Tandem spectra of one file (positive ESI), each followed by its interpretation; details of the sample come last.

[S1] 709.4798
81.070 : 149 "C6H9+" / 83.086 : 47 "C6H11+" / 85.101 : 50 "C6H13+" / 93.070 : 21 / 95.086 : 135 "C7H11+" / 109.101 : 74 "C8H13+" / 121.101 : 21 / 123.117 : 38 / 134.982 : 915 "CH5NaO4P+" / 305.148 : 22 / 453.236 : 61 "C22H39NaO6P+" / 575.504 : 255 "C37H67O4+ (loss of CH4NaO4P)" / 597.486 : 999 / 709.480 : 336 "C38H71NaO8P+ (precursor)"
Annotation?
C38H71NaO8P+; most likely C38H71O8P as [M+Na]+. No structure assigned. Class: Glycerophospholipids. Estimated probability 0.99. It comes off at 5.7 min.
Candidates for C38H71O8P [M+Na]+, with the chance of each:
- 30% CCCCCC=CCC=CCCCCCCCC(=O)OC(COC(=O)CCCCCCCCCCCCCCC)COP(=O)(O)OC
- 5% CCCCCC=CCC=CCCCCCCCC(=O)OCC(COP(=O)(O)OC)OC(=O)CCCCCCCCCCCCCCC (in silico)
- 4% CCCCCCC=CCC=CCCCCCCCC(=O)OC(COC(=O)CCCCCCCCCCCCCC)COP(=O)(O)OC
- 3% CCCCCC=CCC=CCCCCCCCCCC(=O)OC(COC(=O)CCCCCCCCCCCCC)COP(=O)(O)OC
- 58% other

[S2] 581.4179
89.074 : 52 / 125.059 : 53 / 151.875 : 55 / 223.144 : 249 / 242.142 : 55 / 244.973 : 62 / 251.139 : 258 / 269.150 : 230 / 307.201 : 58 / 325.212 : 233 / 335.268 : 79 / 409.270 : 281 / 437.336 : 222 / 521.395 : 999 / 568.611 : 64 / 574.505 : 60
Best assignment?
Losses from the precursor: C2H4O2 to 521.395. Formula candidates: C32H57N2O7+ 0.14. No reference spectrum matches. It comes off at 5.8 min.

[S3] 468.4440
85.065 : 45 "C5H9O+" / 95.086 : 39 "C7H11+" / 102.091 : 127 "C5H12NO+" / 109.101 : 80 "C8H13+" / 123.117 : 32 "C9H15+" / 168.202 : 21 / 187.018 : 22 / 192.039 : 18 / 195.141 : 19 / 198.004 : 26 / 224.140 : 22 / 270.811 : 21 / 311.294 : 395 "C20H39O2+ (loss of C9H19NO)" / 328.321 : 87 "C20H42NO2+ (loss of C9H16O)" / 368.353 : 726 "C23H46NO2+ (loss of C6H12O)" / 451.410 : 23 / 468.442 : 999 "C29H58NO3+ (precursor)"
Which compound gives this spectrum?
Tentatively CCCCCCCCCCCCCCCCCC(=O)OCCN1C(C)(C)CC(O)CC1(C)C or a related isomer (C29H57NO3, [M+H]+). Estimated probability 0.70. It comes off at 5.8 min.
Candidates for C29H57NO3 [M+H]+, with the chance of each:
- 70% CCCCCCCCCCCCCCCCCC(=O)OCCN1C(C)(C)CC(O)CC1(C)C
- 30% other

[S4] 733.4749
79.054 : 45 "C6H7+" / 81.070 : 183 "C6H9+" / 93.070 : 48 "C7H9+" / 95.085 : 158 "C7H11+" / 107.086 : 32 / 109.101 : 57 "C8H13+" / 121.101 : 35 / 133.101 : 20 / 134.982 : 798 "CH5NaO4P+" / 453.237 : 55 "C22H39NaO6P+" / 576.506 : 66 / 599.503 : 183 / 621.486 : 999 / 733.476 : 332 "C40H71NaO8P+ (precursor)"
Identity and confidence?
Best ion formula, uncertain: C40H71NaO8P+. Class: Glycerophospholipids. Estimated probability 0.76. It comes off at 5.8 min.

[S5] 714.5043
79.055 : 49 "C6H7+" / 81.070 : 272 "C6H9+" / 91.054 : 45 "C7H7+" / 93.070 : 51 "C7H9+" / 95.086 : 253 "C7H11+" / 107.086 : 48 "C8H11+" / 109.101 : 104 "C8H13+" / 121.101 : 56 "C9H13+" / 123.117 : 44 "C9H15+" / 135.117 : 40 "C10H15+" / 263.236 : 59 "C18H31O+" / 270.150 : 38 / 288.160 : 47 "C17H22NO3+" / 334.164 : 128 "C18H24NO5+" / 335.168 : 135 / 337.276 : 47 / 352.174 : 135 / 353.179 : 132 / 408.238 : 49 / 409.242 : 49 / 447.346 : 49 "C28H47O4+" / 599.504 : 999
Best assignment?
Best ion formula, uncertain: C39H73NO8P+. A better scan would help confirm this. Estimated probability 0.77. It comes off at 5.8 min.

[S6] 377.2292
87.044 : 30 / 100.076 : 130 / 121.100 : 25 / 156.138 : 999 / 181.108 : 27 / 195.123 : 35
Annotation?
Low-mass fragments fit 156.138 C9H18NO+, 100.076 C5H10NO+. Formula candidates: C17H33N2O7+ 0.24. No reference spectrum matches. It comes off at 5.7 min.

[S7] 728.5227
79.055 : 68 "C6H7+" / 81.070 : 339 "C6H9+" / 83.086 : 26 / 91.054 : 68 "C7H7+" / 93.070 : 87 "C7H9+" / 95.086 : 330 "C7H11+" / 97.101 : 28 / 107.086 : 93 "C8H11+" / 109.101 : 157 "C8H13+" / 121.101 : 49 "C9H13+" / 123.117 : 30 / 133.101 : 76 "C10H13+" / 135.117 : 29 / 147.117 : 21 / 161.132 : 33 / 163.148 : 27 / 169.026 : 97 "C4H10O5P+" / 175.149 : 29 / 263.236 : 67 "C18H31O+" / 306.170 : 23 / 447.347 : 28 / 599.504 : 999 "C39H67O4+ (loss of CH8NO4P)"
What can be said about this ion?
Likely CCCCCC=CCC=CCCCCCCCC(=O)OCC(COP(=O)(O)OC)OC(=O)CCCCCCCC=CCC=CCCCCC or a close isomer (C40H71O8P, [M+NH4]+). Class: Glycerophospholipids. Estimated probability 0.74. It comes off at 5.8 min.
Candidates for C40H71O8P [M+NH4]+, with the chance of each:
- 74% CCCCCC=CCC=CCCCCCCCC(=O)OCC(COP(=O)(O)OC)OC(=O)CCCCCCCC=CCC=CCCCCC
- 3% CCC=CCC=CCC=CCCCCCCCCCC(=O)OC(COC(=O)CCCCCCCC=CCCCCCC)COP(=O)(O)OC
- 23% other

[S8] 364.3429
83.086 : 21 / 85.101 : 148 "C6H13+" / 89.060 : 999 / 107.070 : 55 "C4H11O3+" / 133.086 : 251 / 151.097 : 678 "C6H15O4+" / 347.316 : 147 "C20H43O4+ (loss of NH3)"
Which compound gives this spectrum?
Tentatively 2-[2-(2-tetradecoxyethoxy)ethoxy]ethanol, CCCCCCCCCCCCCCOCCOCCOCCO or a related isomer (C20H42O4, [M+NH4]+). Estimated probability 0.61. It comes off at 5.7 min.
Candidates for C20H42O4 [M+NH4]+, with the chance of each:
- 61% 2-[2-(2-tetradecoxyethoxy)ethoxy]ethanol, CCCCCCCCCCCCCCOCCOCCOCCO
- 39% other

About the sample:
Sample origin: Zea mays, Bacillus subtilis
Instrument: Q-Exactive
Preparation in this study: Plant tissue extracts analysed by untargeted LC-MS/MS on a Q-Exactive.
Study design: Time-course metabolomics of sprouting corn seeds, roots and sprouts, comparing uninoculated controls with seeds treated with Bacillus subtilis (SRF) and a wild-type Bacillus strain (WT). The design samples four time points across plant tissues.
Sample metadata: material: root; time: time point T4
Title: Corn Time Laps II
Accession: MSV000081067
